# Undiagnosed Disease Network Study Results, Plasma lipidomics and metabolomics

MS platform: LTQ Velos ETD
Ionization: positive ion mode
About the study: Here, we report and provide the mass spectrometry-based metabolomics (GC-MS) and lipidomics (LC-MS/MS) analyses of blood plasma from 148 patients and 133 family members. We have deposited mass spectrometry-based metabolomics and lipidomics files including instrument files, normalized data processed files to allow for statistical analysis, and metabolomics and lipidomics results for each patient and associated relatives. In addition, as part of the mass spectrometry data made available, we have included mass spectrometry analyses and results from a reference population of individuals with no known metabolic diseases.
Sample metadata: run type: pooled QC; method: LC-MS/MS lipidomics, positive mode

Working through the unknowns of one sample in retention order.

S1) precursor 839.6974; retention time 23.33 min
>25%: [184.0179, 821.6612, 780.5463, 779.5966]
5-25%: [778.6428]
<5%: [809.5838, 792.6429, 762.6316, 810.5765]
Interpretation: Probably SM 44:3;O2, C49H95N2O6P, as [M+H]+. This scan alone may not settle the call. Confidence 0.74.

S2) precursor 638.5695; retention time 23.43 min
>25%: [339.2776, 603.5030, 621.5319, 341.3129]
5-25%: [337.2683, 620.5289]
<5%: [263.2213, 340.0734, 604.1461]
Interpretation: Likely inorganic or metal-containing ion. Confidence 0.80.

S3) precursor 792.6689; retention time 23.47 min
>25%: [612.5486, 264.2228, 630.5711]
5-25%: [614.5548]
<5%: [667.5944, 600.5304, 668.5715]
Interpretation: Probably HexCer 42:2;O2, C48H91NO8, as [M+H-H2O]+. This scan alone may not settle the call. Confidence 0.76.
Peaks:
612.5486 C41H72O3+•
630.5711 C45H74O+•

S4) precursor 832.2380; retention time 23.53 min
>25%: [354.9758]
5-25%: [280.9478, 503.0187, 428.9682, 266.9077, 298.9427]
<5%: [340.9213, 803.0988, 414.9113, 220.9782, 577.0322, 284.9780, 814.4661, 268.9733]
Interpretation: Likely siloxane background ion. This scan alone may not settle the call. Confidence 0.93.

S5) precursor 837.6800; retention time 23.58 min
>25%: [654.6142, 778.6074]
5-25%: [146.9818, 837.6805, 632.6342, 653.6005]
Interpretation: Probably SM 42:1;O2, C47H95N2O6P, as [M+Na]+. Confidence 0.87.
Peaks:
146.9818 C2H5NaO4P+
632.6342 C42H82NO2+
654.6142 C42H81NNaO2+
778.6074 C44H86NNaO6P+
837.6805 C47H95N2NaO6P+ precursor

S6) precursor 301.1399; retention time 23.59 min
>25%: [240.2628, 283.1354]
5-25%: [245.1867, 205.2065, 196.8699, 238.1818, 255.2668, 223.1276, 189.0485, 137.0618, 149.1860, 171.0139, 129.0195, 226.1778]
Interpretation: Ion formula C16H22NaO4+; adduct and structure open. This ion alone may not settle the call.

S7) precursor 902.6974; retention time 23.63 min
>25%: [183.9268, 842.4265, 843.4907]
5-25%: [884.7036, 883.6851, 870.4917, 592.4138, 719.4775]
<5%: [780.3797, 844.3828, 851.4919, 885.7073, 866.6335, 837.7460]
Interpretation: Ion formula probably C54H97NO7P+. This scan alone may not settle the call. Much of the strong signal is not assigned to this ion.

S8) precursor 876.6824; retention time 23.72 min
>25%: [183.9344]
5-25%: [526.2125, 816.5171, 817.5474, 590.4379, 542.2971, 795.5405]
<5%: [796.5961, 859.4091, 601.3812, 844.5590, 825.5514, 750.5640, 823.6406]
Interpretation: Ion formula probably C52H95NO7P+. This scan alone may not settle the call. Much of the strong signal is not assigned to this ion.

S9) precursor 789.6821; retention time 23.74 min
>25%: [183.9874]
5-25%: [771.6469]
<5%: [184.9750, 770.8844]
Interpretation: Ion formula probably C45H94N2O6P+. This scan alone may not settle the call.

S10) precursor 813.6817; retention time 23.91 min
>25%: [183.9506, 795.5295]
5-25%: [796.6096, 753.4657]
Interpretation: Ion formula probably C47H94N2O6P+. This scan alone may not settle the call. Much of the strong signal is not assigned to this ion.

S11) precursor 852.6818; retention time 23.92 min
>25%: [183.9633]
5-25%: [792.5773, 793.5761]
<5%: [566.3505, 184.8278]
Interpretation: Tentatively the lipid PC 42:2 (C50H96NO8P, [M+H-H2O]+). Confidence 0.56.
Peaks:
183.9633 C2H3NO7P+

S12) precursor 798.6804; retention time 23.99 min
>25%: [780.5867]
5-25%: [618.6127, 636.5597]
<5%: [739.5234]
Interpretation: Ion formula probably C47H92NO8+.

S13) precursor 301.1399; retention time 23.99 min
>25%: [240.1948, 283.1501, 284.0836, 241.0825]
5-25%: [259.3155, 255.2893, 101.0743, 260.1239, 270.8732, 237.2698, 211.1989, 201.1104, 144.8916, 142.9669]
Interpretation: Ion formula C16H22NaO4+; adduct and structure open. This ion alone may not settle the call.

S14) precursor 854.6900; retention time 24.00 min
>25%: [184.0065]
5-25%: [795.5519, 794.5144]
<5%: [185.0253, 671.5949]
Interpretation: Ion formula probably C50H95NO7P+. The selected precursor is its M+2 isotope peak. Confidence 0.62.

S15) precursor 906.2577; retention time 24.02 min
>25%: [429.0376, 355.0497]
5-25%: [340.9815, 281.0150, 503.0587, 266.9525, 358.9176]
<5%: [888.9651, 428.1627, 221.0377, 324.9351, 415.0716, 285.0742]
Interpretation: Likely siloxane background ion. This scan alone may not settle the call. Confidence 0.93.

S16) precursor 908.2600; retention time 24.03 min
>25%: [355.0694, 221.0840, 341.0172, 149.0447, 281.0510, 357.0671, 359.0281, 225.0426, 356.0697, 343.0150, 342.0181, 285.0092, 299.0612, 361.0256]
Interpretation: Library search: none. No confident formula. Small ions: 149.0447 C5H9O5+.

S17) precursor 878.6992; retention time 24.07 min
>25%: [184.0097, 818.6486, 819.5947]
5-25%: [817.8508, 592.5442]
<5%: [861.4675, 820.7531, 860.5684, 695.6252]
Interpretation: Ion formula probably C52H97NO7P+. This scan alone may not settle the call. Much of the strong signal is not assigned to this ion.

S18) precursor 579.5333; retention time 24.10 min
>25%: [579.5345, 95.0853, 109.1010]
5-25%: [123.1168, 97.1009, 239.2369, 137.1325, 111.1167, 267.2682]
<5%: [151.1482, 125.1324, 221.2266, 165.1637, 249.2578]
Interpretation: Ion formula probably C37H71O4+.
Peaks:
95.0853 C7H11+
97.1009 C7H13+
109.1010 C8H13+
111.1167 C8H15+
123.1168 C9H15+
125.1324 C9H17+
137.1325 C10H17+
151.1482 C11H19+
165.1637 C12H21+
221.2266 C16H29+
239.2369 C16H31O+
249.2578 C18H33+
267.2682 C18H35O+
579.5345 C37H71O4+ precursor

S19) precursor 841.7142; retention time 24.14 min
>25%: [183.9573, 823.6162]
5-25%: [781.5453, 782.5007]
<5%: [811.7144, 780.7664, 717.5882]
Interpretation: Ion formula probably C49H98N2O6P+. This scan alone may not settle the call.

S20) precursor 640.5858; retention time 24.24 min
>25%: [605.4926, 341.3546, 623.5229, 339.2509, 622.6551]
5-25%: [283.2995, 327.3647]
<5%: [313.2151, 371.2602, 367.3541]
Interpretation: Ion formula probably C39H78NO5+. Much of the strong signal is not assigned to this ion.

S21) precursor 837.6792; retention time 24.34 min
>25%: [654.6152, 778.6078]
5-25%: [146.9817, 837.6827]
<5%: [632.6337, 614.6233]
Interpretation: Probably SM 42:1;O2, C47H95N2O6P, as [M+Na]+. Confidence 0.83.
Peaks:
146.9817 C2H5NaO4P+
778.6078 C44H86NNaO6P+
837.6827 C47H95N2NaO6P+ precursor

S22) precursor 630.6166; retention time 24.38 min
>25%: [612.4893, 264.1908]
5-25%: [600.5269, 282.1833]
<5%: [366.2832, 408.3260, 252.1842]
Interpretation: Ion formula C42H80NO2+; adduct and structure open. This scan alone may not settle the call. Much of the strong signal is not assigned to this ion.

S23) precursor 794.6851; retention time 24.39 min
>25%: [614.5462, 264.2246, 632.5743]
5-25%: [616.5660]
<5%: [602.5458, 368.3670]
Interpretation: C48H92NO7+; most likely C48H93NO8 as [M+H-H2O]+. No structure assigned. Likely class: Sphingolipids. This scan alone may not settle the call. Confidence 0.92.
Peaks:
616.5660 C40H74NO3+
632.5743 C41H76O4+•

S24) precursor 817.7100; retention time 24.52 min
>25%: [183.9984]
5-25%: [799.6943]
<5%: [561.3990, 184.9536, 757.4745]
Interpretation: Ion formula probably C47H98N2O6P+. This scan alone may not settle the call. Much of the strong signal is not assigned to this ion.

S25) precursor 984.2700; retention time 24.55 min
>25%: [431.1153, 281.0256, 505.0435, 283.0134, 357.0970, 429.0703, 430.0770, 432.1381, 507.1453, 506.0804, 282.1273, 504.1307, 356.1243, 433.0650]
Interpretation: Likely siloxane background ion. This scan alone may not settle the call. Confidence 0.89.

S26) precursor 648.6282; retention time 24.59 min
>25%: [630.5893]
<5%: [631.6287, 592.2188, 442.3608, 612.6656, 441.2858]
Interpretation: Ion formula probably C42H82NO3+. This scan alone may not settle the call.

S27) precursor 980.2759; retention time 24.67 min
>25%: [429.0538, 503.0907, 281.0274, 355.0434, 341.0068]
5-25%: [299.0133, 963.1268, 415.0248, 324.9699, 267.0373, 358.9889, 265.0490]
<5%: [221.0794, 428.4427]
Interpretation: Likely siloxane background ion. This scan alone may not settle the call. Confidence 0.93.

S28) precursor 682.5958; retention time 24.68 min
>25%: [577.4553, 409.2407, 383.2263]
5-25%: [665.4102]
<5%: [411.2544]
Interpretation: Ion formula C41H80NO6+; adduct and structure open. This scan alone may not settle the call. Much of the strong signal is not assigned to this ion.

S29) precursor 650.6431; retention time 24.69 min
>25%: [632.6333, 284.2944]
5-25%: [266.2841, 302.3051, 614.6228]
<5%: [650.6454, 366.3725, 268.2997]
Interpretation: Tentatively the lipid Cer 42:1;O2 (C42H83NO3, [M+H]+). Confidence 0.67.
Peaks:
266.2841 C18H36N+
284.2944 C18H38NO+
302.3051 C18H40NO2+
614.6228 C42H80NO+
632.6333 C42H82NO2+
650.6454 C42H84NO3+ precursor
